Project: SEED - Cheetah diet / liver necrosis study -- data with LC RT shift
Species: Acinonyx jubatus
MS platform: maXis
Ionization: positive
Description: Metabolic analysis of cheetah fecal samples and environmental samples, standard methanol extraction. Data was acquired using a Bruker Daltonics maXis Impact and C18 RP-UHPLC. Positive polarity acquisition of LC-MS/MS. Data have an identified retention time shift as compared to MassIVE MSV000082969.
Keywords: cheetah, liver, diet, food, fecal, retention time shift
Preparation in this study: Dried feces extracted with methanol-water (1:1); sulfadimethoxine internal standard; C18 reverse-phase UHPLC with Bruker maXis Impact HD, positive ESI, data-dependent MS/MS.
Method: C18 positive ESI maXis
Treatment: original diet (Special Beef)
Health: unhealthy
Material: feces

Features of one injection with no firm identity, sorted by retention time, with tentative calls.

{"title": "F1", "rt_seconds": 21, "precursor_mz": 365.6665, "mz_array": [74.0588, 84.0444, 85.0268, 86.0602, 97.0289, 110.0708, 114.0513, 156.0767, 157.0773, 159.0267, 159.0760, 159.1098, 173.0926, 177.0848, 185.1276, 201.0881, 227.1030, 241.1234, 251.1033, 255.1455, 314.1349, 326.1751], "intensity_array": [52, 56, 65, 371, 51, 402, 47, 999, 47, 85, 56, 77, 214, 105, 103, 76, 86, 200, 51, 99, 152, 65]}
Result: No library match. No confident formula. By mass alone: 159.0760 C6H11N2O3+, 156.0767 C6H10N3O2+, 110.0708 C5H8N3+, 97.0289 C5H5O2+, 86.0602 C4H8NO+, 84.0444 C4H6NO+.

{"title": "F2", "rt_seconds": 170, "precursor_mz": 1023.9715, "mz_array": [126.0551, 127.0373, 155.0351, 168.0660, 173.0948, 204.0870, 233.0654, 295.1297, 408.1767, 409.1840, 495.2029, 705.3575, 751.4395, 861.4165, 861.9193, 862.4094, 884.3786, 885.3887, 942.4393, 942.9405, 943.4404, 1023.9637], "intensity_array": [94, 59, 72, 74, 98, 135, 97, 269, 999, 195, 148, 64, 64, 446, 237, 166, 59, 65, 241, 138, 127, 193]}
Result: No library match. No confident formula. Mass differences fit C6H10O5 to 861.9193. By mass alone: 168.0660 C8H10NO3+, 126.0551 C6H8NO2+.

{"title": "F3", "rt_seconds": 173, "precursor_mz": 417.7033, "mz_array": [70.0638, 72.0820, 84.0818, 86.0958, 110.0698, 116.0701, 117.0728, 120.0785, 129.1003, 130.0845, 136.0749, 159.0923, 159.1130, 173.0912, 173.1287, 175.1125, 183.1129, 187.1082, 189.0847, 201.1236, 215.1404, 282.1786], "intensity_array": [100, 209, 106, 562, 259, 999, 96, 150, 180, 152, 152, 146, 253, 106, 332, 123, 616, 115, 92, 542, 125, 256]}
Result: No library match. No confident formula. By mass alone: 173.1287 C8H17N2O2+, 173.0912 C7H13N2O3+, 159.1130 C7H15N2O2+, 116.0701 C5H10NO2+, 86.0958 C5H12N+.

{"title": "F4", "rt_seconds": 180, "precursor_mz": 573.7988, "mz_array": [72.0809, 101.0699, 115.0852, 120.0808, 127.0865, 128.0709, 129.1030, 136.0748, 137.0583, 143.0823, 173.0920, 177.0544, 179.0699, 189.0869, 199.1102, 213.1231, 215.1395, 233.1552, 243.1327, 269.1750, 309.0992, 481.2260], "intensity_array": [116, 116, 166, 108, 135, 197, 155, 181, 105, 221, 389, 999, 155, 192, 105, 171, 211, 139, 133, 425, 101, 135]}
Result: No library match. No confident formula. By mass alone: 173.0920 C7H13N2O3+, 128.0709 C6H10NO2+, 127.0865 C6H11N2O+, 120.0808 C8H10N+, 72.0809 C4H10N+.

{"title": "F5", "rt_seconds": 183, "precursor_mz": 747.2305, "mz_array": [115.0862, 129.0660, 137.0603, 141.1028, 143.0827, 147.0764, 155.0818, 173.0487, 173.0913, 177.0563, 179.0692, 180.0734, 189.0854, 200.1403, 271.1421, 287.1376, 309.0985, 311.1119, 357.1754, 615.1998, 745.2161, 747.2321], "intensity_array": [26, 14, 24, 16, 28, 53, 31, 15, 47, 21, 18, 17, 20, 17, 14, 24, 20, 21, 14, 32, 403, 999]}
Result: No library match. No confident formula. By mass alone: 173.0913 C7H13N2O3+, 155.0818 C7H11N2O2+, 147.0764 C5H11N2O3+, 115.0862 C5H11N2O+.

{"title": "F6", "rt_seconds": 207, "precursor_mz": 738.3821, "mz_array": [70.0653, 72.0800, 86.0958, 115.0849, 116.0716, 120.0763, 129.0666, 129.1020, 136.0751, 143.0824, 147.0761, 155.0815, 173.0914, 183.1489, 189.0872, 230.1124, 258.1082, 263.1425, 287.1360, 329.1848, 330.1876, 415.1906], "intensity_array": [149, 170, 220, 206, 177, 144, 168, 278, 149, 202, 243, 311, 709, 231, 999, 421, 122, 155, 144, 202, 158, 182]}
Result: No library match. No confident formula. By mass alone: 173.0914 C7H13N2O3+, 155.0815 C7H11N2O2+, 147.0761 C5H11N2O3+, 129.1020 C6H13N2O+, 86.0958 C5H12N+, 70.0653 C4H8N+.

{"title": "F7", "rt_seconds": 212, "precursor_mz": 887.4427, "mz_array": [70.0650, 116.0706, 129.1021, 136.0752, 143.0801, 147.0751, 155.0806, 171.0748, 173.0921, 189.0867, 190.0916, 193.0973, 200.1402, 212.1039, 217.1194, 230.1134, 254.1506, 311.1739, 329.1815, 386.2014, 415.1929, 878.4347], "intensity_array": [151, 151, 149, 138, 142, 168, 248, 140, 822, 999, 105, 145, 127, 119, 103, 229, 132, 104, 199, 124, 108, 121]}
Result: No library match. No confident formula. By mass alone: 173.0921 C7H13N2O3+, 129.1021 C6H13N2O+, 116.0706 C5H10NO2+, 70.0650 C4H8N+.

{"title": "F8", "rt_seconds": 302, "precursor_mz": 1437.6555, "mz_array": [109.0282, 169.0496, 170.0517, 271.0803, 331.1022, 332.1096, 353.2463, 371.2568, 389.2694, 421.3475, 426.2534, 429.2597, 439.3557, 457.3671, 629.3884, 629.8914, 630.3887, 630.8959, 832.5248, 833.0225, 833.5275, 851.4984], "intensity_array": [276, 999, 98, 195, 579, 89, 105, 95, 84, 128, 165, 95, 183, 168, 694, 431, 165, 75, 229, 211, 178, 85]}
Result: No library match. No confident formula. By mass alone: 169.0496 C8H9O4+, 109.0282 C6H5O2+.
